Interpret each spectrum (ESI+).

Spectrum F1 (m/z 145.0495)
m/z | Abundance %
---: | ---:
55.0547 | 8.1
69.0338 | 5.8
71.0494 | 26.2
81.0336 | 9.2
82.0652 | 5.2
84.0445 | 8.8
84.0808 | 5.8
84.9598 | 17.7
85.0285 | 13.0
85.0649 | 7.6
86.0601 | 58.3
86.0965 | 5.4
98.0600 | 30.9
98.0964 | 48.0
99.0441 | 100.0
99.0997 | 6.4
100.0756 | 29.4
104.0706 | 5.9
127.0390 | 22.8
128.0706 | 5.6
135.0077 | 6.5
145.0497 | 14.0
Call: The ion is C6H9O4+. RT 0.7 min.

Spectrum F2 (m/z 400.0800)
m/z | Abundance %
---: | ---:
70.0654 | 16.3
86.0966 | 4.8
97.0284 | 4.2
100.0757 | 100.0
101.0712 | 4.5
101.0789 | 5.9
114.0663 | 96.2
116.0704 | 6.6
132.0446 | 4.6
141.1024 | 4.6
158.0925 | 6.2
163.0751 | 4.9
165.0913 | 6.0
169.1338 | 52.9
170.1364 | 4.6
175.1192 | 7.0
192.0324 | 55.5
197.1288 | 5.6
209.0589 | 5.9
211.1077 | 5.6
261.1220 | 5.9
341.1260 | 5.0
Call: Tentative formulas, best first: C15H18N3O8S+ (score 0.77, explains 84%). The first would be C15H17N3O8S as [M+H]+. Under C15H18N3O8S+: assigned ions: 211.1077 C10H15N2O3+, 192.0324 C6H10NO4S+, 165.0913 C10H13O2+, 163.0751 C10H11O2+, 158.0925 C6H12N3O2+, 141.1024 C7H13N2O+, 132.0446 C8H6NO+, 114.0663 C4H8N3O+, 101.0712 C4H9N2O+, 100.0757 C5H10NO+, 97.0284 C5H5O2+, 86.0966 C5H12N+, 70.0654 C4H8N+. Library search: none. RT 0.8 min.

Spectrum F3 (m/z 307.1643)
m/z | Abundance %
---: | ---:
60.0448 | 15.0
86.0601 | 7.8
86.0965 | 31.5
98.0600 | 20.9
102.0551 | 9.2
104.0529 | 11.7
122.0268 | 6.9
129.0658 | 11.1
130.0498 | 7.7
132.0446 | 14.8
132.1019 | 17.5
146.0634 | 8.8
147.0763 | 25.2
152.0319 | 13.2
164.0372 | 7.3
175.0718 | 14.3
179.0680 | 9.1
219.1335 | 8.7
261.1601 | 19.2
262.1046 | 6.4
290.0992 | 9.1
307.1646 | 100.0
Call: Precursor loses CH2O2 to 261.1601. Tentative formulas, best first: C16H23N2O4+ (score 0.67, explains 74%). The first would be C16H22N2O4 as [M+H]+. Under C16H23N2O4+: assigned ions: 261.1601 C15H21N2O2+, 219.1335 C9H19N2O4+, 175.0718 C6H11N2O4+, 147.0763 C5H11N2O3+, 132.1019 C6H14NO2+, 132.0446 C8H6NO+, 130.0498 C5H8NO3+, 129.0658 C5H9N2O2+, 102.0551 C4H8NO2+, 98.0600 C5H8NO+, 86.0965 C5H12N+, 86.0601 C4H8NO+, 60.0448 C2H6NO+. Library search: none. RT 0.8 min.

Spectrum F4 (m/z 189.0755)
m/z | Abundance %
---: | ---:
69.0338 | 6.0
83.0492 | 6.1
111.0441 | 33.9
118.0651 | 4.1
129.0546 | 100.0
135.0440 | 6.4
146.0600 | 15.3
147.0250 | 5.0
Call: Likely formula C8H12O5 ([M+H]+, ion C8H13O5+). (p = 0.72). RT 0.8 min.
Assigned peaks: 135.0440 C8H7O2+ loss of 3 H2O | 129.0546 C6H9O3+ loss of C2H4O2 | 111.0441 C6H7O2+ loss of C2H6O3 | 83.0492 C5H7O+ | 69.0338 C4H5O+
Structure candidates for C8H12O5 [M+H]+, most likely first: 2-[(2S,5R)-5-(carboxymethyl)oxolan-2-yl]acetic acid, O=C(O)CC1CCC(CC(=O)O)O1: 0.41 | other: 0.59

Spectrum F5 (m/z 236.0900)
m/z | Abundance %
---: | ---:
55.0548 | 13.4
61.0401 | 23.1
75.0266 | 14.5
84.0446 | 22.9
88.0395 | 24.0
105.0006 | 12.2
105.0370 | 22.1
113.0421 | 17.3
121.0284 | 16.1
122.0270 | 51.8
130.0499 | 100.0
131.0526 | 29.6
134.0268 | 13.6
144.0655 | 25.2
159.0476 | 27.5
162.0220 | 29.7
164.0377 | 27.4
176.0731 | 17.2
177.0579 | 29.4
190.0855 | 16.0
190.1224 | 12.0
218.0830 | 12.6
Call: Tentative composition C12H14NO4+. Some main peaks are unassigned, so the spectrum may be mixed. RT 0.8 min.

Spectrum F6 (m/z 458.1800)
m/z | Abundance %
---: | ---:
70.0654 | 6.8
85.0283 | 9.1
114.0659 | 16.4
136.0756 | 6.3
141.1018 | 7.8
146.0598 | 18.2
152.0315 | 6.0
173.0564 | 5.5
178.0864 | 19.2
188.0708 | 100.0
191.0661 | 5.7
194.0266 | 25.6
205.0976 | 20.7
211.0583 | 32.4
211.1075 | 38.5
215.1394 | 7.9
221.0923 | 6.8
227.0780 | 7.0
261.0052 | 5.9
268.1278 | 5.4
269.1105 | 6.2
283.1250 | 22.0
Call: By mass alone: 136.0756 C8H10NO+, 114.0659 C4H8N3O+, 85.0283 C4H5O2+, 70.0654 C4H8N+. No confident formula. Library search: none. RT 0.8 min.

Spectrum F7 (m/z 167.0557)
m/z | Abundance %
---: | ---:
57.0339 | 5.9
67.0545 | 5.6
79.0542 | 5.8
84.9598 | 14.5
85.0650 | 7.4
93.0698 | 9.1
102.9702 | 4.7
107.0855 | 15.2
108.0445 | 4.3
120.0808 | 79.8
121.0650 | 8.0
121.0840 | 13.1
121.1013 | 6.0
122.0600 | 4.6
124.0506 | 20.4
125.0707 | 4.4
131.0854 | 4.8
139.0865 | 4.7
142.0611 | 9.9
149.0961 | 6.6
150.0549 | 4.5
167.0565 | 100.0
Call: Likely formula C6H6N4O2 ([M+H]+, ion C6H7N4O2+). RT 0.9 min.

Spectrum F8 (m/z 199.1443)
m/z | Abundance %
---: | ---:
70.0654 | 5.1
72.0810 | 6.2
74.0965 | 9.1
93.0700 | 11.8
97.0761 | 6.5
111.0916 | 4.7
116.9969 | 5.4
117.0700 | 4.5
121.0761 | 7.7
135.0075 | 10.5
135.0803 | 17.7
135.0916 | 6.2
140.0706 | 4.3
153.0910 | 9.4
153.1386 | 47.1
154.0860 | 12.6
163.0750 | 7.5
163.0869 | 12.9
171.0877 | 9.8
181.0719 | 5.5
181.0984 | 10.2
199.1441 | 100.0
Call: The ion is C10H19N2O2+. (p = 0.94). RT 1.0 min.
Assigned peaks: 199.1441 C10H19N2O2+ (precursor) | 154.0860 C8H12NO2+ loss of C2H7N | 153.1386 C9H17N2+ loss of CH2O2 | 153.0910 C9H13O2+ loss of CH6N2 | 140.0706 C7H10NO2+ loss of C3H9N | 135.0916 C8H11N2+ loss of C2H8O2 | 135.0803 C9H11O+ loss of CH8N2O | 121.0761 C7H9N2+ loss of C3H10O2 | 117.0700 C9H9+ loss of CH10N2O2 | 111.0916 C6H11N2+ loss of C4H8O2 | 97.0761 C5H9N2+ | 93.0700 C7H9+ | 74.0965 C4H12N+ | 72.0810 C4H10N+ | 70.0654 C4H8N+
Structure candidates, most likely first: Homoveratrylamine, COc1ccc(CCN)cc1OC as [M+NH4]+: 0.30 | 2-(3-cyanopropylamino)-4-methylpentanoic acid, CC(C)CC(NCCCC#N)C(=O)O as [M+H]+: 0.15 | other: 0.55

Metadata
Organism: Homo sapiens
Acquired on: Q Exactive
Preparation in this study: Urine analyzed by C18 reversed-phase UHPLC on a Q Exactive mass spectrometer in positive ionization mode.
Sample: material: urine; method: C18 RP-UHPLC positive mode, Q Exactive; clinical group: type 1 diabetes
Dataset: SEED Grants - - Urine
Tags: GNPS, Urine, SEED Grants, Metabolomics
